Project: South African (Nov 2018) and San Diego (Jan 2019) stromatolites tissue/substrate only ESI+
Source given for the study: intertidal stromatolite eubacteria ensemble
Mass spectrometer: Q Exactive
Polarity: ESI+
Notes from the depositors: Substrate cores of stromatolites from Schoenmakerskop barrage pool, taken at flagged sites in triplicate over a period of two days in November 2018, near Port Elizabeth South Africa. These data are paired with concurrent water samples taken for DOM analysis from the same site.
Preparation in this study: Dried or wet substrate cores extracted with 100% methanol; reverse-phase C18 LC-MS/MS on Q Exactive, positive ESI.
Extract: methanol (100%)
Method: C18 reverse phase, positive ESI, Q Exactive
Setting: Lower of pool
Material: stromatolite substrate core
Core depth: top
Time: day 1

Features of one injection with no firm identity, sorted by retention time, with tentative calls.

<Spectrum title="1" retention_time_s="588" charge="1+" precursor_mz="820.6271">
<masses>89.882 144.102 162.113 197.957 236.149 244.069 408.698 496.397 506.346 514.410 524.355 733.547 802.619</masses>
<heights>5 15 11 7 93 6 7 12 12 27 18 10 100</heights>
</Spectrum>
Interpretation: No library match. No formula scored well. Losses from the precursor: H2O to 802.619. Low-mass fragments fit 162.113 C7H16NO3+, 144.102 C7H14NO2+.

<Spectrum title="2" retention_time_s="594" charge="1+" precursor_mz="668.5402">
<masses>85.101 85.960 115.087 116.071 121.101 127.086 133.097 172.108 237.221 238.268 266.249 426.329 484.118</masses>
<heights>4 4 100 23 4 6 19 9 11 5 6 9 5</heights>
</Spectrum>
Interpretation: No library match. No formula scored well. Low-mass fragments fit 172.108 C7H14N3O2+, 133.097 C5H13N2O2+, 116.071 C5H10NO2+, 115.087 C5H11N2O+.

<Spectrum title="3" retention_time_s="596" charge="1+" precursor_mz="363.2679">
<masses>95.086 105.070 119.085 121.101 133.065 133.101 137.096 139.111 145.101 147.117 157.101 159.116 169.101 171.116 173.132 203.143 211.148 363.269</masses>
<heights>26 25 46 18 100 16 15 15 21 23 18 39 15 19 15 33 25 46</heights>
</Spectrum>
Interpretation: C26H35O+; most likely C26H34O as [M+H]+. No structure assigned.
Peak assignments: 95.086: C7H11+; 105.070: C8H9+; 119.085: C9H11+; 121.101: C9H13+; 133.065: C9H9O+; 133.101: C10H13+; 137.096: C9H13O+; 139.111: C9H15O+; 145.101: C11H13+; 147.117: C11H15+; 157.101: C12H13+; 159.116: C12H15+; 169.101: C13H13+ loss of C13H22O; 171.116: C13H15+ loss of C13H20O; 173.132: C13H17+ loss of C13H18O; 203.143: C14H19O+ loss of C12H16; 211.148: C16H19+ loss of C10H16O; 363.269: C26H35O+ (precursor)
Structure candidates, most likely first: C=CC(C)=CC=CC=C(C)C=CC=C(C)C=CC1=C(C)C(=O)CCC1(C)C as [M+H]+ (in silico) 0.17; C=CC(C)=CC=CC=C(C)C=CC=C(C)C=CC12OC1(C)CC(O)CC2(C)C as [M+H-H2O]+ 0.04; other 0.79

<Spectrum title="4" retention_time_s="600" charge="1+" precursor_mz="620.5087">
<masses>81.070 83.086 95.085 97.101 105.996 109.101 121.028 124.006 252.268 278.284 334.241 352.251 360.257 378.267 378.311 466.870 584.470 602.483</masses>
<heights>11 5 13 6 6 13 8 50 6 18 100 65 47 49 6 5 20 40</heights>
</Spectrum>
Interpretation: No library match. No formula scored well. Low-mass fragments fit 109.101 C8H13+, 97.101 C7H13+, 95.085 C7H11+, 83.086 C6H11+, 81.070 C6H9+.

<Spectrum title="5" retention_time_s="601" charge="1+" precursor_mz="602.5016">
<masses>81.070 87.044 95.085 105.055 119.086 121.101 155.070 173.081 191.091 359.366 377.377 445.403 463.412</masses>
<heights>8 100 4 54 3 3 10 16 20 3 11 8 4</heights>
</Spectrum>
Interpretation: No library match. Ranked ion formulas (unconfirmed): C34H68NO7+ 0.24. Low-mass fragments fit 105.055 C4H9O3+, 87.044 C4H7O2+, 81.070 C6H9+.

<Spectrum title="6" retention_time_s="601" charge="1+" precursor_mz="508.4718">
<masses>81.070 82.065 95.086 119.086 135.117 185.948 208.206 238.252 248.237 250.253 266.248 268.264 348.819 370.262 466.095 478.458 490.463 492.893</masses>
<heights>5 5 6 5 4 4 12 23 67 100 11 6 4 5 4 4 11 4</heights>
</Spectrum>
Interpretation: A weak lead: Cer 32:2;O2, C32H61NO3, [M+H]+.
Peak assignments: 81.070: C6H9+; 82.065: C5H8N+; 95.086: C7H11+; 119.086: C9H11+; 135.117: C10H15+; 208.206: C14H26N+; 238.252: C16H32N+; 248.237: C17H30N+; 250.253: C17H32N+; 266.248: C17H32NO+; 268.264: C17H34NO+; 490.463: C32H60NO2+ loss of H2O

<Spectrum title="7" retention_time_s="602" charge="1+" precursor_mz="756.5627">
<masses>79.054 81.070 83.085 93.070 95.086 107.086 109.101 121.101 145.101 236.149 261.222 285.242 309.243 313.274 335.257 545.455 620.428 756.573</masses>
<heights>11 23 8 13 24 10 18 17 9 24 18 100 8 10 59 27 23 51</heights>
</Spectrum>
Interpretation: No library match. Ranked ion formulas (unconfirmed): C42H78NO10+ 0.83. Top candidate: [M+H]+ of C42H77NO10. Assuming C42H78NO10+: peaks explained: 545.455 C35H61O4+, 335.257 C21H35O3+, 313.274 C19H37O3+, 309.243 C19H33O3+, 285.242 C17H33O3+, 261.222 C18H29O+, 236.149 C10H22NO5+, 145.101 C11H13+, 121.101 C9H13+, 109.101 C8H13+, 107.086 C8H11+, 95.086 C7H11+, 93.070 C7H9+, 83.085 C6H11+, 81.070 C6H9+, 79.054 C6H7+.

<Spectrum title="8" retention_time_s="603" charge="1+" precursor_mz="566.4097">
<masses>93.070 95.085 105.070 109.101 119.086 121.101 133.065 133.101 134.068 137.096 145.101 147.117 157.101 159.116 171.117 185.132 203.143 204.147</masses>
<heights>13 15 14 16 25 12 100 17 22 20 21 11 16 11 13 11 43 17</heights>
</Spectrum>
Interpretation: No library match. No formula scored well. Low-mass fragments fit 171.117 C13H15+, 159.116 C12H15+, 157.101 C12H13+, 147.117 C11H15+, 145.101 C11H13+, 137.096 C9H13O+, 133.101 C10H13+, 121.101 C9H13+, 119.086 C9H11+, 109.101 C8H13+, 105.070 C8H9+, 95.085 C7H11+, 93.070 C7H9+.

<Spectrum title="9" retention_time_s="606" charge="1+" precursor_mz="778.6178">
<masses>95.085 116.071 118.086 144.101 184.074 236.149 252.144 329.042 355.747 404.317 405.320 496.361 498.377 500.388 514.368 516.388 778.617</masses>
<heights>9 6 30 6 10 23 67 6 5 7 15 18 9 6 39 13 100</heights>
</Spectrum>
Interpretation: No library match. No formula scored well. Low-mass fragments fit 118.086 C5H12NO2+, 116.071 C5H10NO2+, 95.085 C7H11+.

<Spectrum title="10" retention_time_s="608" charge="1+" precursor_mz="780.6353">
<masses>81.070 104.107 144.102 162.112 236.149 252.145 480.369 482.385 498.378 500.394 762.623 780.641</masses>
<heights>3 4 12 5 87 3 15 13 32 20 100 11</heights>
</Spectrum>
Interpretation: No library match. No formula scored well. Losses from the precursor: H2O to 762.623. Low-mass fragments fit 144.102 C7H14NO2+.

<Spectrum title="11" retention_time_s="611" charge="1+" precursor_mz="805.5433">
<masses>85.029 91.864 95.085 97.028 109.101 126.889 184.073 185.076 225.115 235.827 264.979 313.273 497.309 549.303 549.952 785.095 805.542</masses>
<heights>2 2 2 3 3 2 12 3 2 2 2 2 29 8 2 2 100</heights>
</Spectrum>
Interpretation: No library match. No formula scored well. Low-mass fragments fit 109.101 C8H13+, 97.028 C5H5O2+, 95.085 C7H11+, 85.029 C4H5O2+.

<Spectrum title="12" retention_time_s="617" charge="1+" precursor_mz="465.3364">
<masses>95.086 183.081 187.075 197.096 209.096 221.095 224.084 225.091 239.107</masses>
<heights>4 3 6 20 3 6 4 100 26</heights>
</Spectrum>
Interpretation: Ion formula probably C31H45O3+. Class: Prenol lipids.
Peak assignments: 187.075: C12H11O2+; 197.096: C14H13O+; 221.095: C16H13O+; 225.091: C15H13O2+; 239.107: C16H15O2+
Structure candidates, most likely first: CC(C)=CCCC(C)CCCC(C)CCCC(C)=CCC12OC1(C)C(=O)c1ccccc1C2=O as [M+H]+ (in silico) 0.10; CC(=CC(O)C12OC1(C)C(=O)c1ccccc1C2=O)CCCC(C)CCCC(C)CCCC(C)C as [M+H-H2O]+ 0.03; other 0.87

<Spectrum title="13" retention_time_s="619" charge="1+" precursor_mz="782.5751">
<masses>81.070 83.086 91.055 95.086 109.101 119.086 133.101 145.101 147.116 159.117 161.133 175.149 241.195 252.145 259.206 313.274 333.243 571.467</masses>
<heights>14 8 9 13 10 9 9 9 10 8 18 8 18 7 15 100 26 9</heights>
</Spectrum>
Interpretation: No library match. No formula scored well. Low-mass fragments fit 161.133 C12H17+, 159.117 C12H15+, 147.116 C11H15+, 145.101 C11H13+, 133.101 C10H13+, 119.086 C9H11+, 109.101 C8H13+, 95.086 C7H11+, 91.055 C7H7+, 83.086 C6H11+, 81.070 C6H9+.

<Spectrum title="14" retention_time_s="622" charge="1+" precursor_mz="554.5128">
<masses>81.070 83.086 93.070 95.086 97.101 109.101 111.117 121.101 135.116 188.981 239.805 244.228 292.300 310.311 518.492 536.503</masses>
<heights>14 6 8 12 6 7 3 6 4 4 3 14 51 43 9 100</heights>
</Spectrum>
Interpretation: A weak lead: Cer 34:1;O3, C34H67NO4, [M+H]+.
Peak assignments: 81.070: C6H9+; 83.086: C6H11+; 93.070: C7H9+; 95.086: C7H11+; 97.101: C7H13+; 109.101: C8H13+; 121.101: C9H13+; 244.228: C14H30NO2+; 292.300: C20H38N+; 310.311: C20H40NO+; 518.492: C34H64NO2+ loss of 2 H2O; 536.503: C34H66NO3+ loss of H2O

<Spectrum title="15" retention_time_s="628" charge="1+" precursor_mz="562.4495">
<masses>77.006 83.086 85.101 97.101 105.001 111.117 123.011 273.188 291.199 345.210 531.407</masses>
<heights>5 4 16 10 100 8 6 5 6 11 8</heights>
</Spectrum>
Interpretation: C31H64NO5S+; most likely C31H60O5S as [M+NH4]+. No structure assigned. Class: Carboxylic acids and derivatives.
Peak assignments: 77.006: C2H5OS+; 83.086: C6H11+; 85.101: C6H13+; 97.101: C7H13+; 105.001: C3H5O2S+; 111.117: C8H15+; 123.011: C3H7O3S+; 273.188: C15H29O2S+; 291.199: C15H31O3S+; 531.407: C30H59O5S+ loss of CH5N

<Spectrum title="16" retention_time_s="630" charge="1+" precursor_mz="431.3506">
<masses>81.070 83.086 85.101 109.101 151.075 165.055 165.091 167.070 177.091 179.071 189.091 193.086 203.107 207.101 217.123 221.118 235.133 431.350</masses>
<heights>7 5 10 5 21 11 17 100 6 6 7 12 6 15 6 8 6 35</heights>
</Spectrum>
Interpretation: C28H47O3+; most likely C28H46O3 as [M+H]+. No structure assigned.
Peak assignments: 81.070: C6H9+; 83.086: C6H11+; 85.101: C6H13+; 109.101: C8H13+; 151.075: C9H11O2+; 165.055: C9H9O3+; 165.091: C10H13O2+; 167.070: C9H11O3+; 177.091: C11H13O2+; 179.071: C10H11O3+; 189.091: C12H13O2+; 193.086: C11H13O3+; 203.107: C13H15O2+; 207.101: C12H15O3+; 217.123: C14H17O2+; 221.118: C13H17O3+; 235.133: C14H19O3+ loss of C14H28; 431.350: C28H47O3+ (precursor)
Structure candidates for C28H46O3 [M+H]+, most likely first: CC(=CCC1=C(O)C(C)=C(C)C(=O)C1=O)CCCC(C)CCCC(C)CCCC(C)C 0.25; CC1=C(C)C2=C(CCC(C)(CCCC(C)CCCC(C)CCCC(C)C)O2)C(=O)C1=O 0.19; 2-hexadecyl-2,7,8-trimethyl-3,4-dihydrochromene-5,6-dione, CCCCCCCCCCCCCCCCC1(C)CCC2=C(O1)C(C)=C(C)C(=O)C2=O 0.03; other 0.53

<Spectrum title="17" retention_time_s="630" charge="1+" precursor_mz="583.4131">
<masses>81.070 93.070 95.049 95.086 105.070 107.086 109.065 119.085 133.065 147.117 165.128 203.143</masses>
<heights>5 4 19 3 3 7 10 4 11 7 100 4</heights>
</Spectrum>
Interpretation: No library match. Ranked ion formulas (unconfirmed): C33H60O6P+ 0.40; C40H55O3+ 0.40. Low-mass fragments fit 165.128 C11H17O+, 147.117 C11H15+, 109.065 C7H9O+, 107.086 C8H11+, 95.049 C6H7O+.

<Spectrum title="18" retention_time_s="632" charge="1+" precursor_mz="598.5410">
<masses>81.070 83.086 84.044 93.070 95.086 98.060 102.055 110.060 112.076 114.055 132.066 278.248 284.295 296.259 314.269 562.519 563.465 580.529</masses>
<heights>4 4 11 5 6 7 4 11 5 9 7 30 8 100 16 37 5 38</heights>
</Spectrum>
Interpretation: A weak lead: Cer 36:1;O4, C36H71NO5, [M+H]+.
Peak assignments: 84.044: C4H6NO+; 93.070: C7H9+; 95.086: C7H11+; 98.060: C5H8NO+; 102.055: C4H8NO2+; 110.060: C6H8NO+; 112.076: C6H10NO+; 114.055: C5H8NO2+; 132.066: C5H10NO3+; 278.248: C18H32NO+; 284.295: C18H38NO+; 296.259: C18H34NO2+; 314.269: C18H36NO3+; 562.519: C36H68NO3+ loss of 2 H2O; 580.529: C36H70NO4+ loss of H2O

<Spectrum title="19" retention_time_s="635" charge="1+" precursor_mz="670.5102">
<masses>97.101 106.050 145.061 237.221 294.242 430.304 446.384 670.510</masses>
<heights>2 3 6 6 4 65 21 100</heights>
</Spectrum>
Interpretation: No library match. No formula scored well. Low-mass fragments fit 145.061 C5H9N2O3+, 106.050 C3H8NO3+.

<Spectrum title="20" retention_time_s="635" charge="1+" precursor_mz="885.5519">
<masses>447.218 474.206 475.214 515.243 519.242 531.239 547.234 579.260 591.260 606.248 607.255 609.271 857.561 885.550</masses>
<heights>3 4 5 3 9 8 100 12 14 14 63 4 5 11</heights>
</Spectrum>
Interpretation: [M+H]+ of C55H72N4O6; a weak lead is Pheophytin-b, C=Cc1c(C)c2cc3nc(c4c5[nH]c(cc6nc(cc1[nH]2)C(C=O)=C6CC)c(C)c5C(=O)C4C(=O)OC)C(CCC(=O)OCC=C(C)CCCC(C)CCCC(C)CCCC(C)C)C3C or something close to it. Class: Tetrapyrroles and derivatives.
Peak assignments: 531.239: C33H31N4O3+; 547.234: C33H31N4O4+; 579.260: C34H35N4O5+; 591.260: C35H35N4O5+; 606.248: C35H34N4O6+•; 607.255: C35H35N4O6+; 857.561: C54H73N4O5+ loss of CO; 885.550: C55H73N4O6+ (precursor)
Structure candidates for C55H72N4O6 [M+H]+, most likely first: Pheophytin-b, C=Cc1c(C)c2cc3nc(c4c5[nH]c(cc6nc(cc1[nH]2)C(C=O)=C6CC)c(C)c5C(=O)C4C(=O)OC)C(CCC(=O)OCC=C(C)CCCC(C)CCCC(C)CCCC(C)C)C3C 0.64; other 0.36

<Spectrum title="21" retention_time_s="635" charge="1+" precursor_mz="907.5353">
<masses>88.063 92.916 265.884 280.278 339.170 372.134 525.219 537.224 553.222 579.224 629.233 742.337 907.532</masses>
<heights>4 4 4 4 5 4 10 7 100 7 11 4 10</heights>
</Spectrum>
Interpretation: Ion formula probably C55H72N4NaO6+.
Peak assignments: 339.170: C20H23N2O3+; 525.219: C35H29N2O3+; 907.532: C55H72N4NaO6+ (precursor)
Structure candidates for C55H72N4O6 [M+Na]+, most likely first: Pheophytin-b, C=Cc1c(C)c2cc3nc(c4c5[nH]c(cc6nc(cc1[nH]2)C(C=O)=C6CC)c(C)c5C(=O)C4C(=O)OC)C(CCC(=O)OCC=C(C)CCCC(C)CCCC(C)CCCC(C)C)C3C 0.30; other 0.70

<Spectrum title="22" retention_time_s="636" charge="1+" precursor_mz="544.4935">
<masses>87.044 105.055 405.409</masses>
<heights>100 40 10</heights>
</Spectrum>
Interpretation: Ion formula probably C32H66NO5+.
Peak assignments: 87.044: C4H7O2+; 105.055: C4H9O3+

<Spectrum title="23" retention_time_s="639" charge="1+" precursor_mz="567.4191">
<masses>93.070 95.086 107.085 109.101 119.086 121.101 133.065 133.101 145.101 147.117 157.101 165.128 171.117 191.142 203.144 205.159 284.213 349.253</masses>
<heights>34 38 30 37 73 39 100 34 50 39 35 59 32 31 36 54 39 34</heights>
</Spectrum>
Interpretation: [M+H]+ of C40H54O2; a weak lead is 4'-hydroxyechinenone, CC(C=CC=C(C)C=CC1=C(C)C(=O)CCC1(C)C)=CC=CC=C(C)C=CC=C(C)C=CC1=C(C)C(O)CCC1(C)C or something close to it. Class: Prenol lipids.
Peak assignments: 93.070: C7H9+; 95.086: C7H11+; 107.085: C8H11+; 109.101: C8H13+; 119.086: C9H11+; 121.101: C9H13+; 133.065: C9H9O+; 133.101: C10H13+; 145.101: C11H13+; 147.117: C11H15+; 157.101: C12H13+; 165.128: C11H17O+; 171.117: C13H15+; 191.142: C13H19O+; 203.144: C14H19O+; 205.159: C14H21O+; 284.213: C20H28O+•; 349.253: C25H33O+
Structure candidates for C40H54O2 [M+H]+, most likely first: 3'-Hydroxyechinenone, CC(C=CC=C(C)C=CC1=C(C)CC(O)CC1(C)C)=CC=CC=C(C)C=CC=C(C)C=CC1=C(C)C(=O)CCC1(C)C 0.17; 4'-hydroxyechinenone, CC(C=CC=C(C)C=CC1=C(C)C(=O)CCC1(C)C)=CC=CC=C(C)C=CC=C(C)C=CC1=C(C)C(O)CCC1(C)C 0.10; CC(C=CC=C(C)C=CC1=C(C)C(=O)CCC1(C)C)=CC=CC=C(C)C=CC=C(C)C=CC1=C(C)CCC(O)C1(C)C 0.04; other 0.69

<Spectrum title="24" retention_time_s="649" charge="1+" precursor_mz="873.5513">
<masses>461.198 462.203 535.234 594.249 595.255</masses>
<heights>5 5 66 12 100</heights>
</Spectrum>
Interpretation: C54H73N4O6+; most likely C54H72N4O6 as [M+H]+. No structure assigned. Class: Tetrapyrroles and derivatives.
Peak assignments: 462.203: C26H28N3O5+; 535.234: C32H31N4O4+; 594.249: C34H34N4O6+•; 595.255: C34H35N4O6+
Structure candidates for C54H72N4O6 [M+H]+, most likely first: CCC1=C(C)c2cc3[nH]c(cc4nc(c5c6[nH]c(cc1n2)c(C)c6C(=O)C5C(=O)OC)C(CCC(=O)OCC=C(C)CCCC(C)CCCC(C)CCCC(C)C)C4C)c(C)c3C=O 0.30; C=CC1=C(C)C2=NC1=CC1=NC(=CC3=C(C)C4=C(O)C(O)(C(=O)OC)C(=C5NC(=C2)CC5CCC(=O)OCC=C(C)CCCC(C)CCCC(C)CCCC(C)C)C4=N3)C(CC)=C1C 0.05; other 0.65

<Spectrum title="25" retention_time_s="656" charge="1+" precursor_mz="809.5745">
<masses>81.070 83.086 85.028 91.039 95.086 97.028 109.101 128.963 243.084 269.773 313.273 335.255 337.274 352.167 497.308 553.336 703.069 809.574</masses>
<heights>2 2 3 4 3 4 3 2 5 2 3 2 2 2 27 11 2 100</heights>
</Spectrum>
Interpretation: Ion formula probably C44H82NaO11+.
Peak assignments: 81.070: C6H9+; 83.086: C6H11+; 85.028: C4H5O2+; 91.039: C3H7O3+; 95.086: C7H11+; 97.028: C5H5O2+; 109.101: C8H13+; 243.084: C9H16NaO6+; 313.273: C19H37O3+; 335.255: C19H36NaO3+; 337.274: C21H37O3+; 497.308: C25H46NaO8+; 553.336: C28H50NaO9+; 809.574: C44H82NaO11+ (precursor)
